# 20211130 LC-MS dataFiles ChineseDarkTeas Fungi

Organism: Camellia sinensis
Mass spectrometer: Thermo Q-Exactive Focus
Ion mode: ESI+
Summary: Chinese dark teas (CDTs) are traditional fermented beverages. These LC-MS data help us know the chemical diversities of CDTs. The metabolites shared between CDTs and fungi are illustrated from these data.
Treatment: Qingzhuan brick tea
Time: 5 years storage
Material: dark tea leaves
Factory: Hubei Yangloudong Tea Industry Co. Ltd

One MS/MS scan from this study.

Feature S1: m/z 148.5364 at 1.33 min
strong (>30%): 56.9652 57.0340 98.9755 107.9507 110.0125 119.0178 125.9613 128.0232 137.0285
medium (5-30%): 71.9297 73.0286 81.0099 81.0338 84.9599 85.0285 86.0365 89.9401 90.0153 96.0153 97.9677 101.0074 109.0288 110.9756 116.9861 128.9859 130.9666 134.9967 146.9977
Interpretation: Unknown.
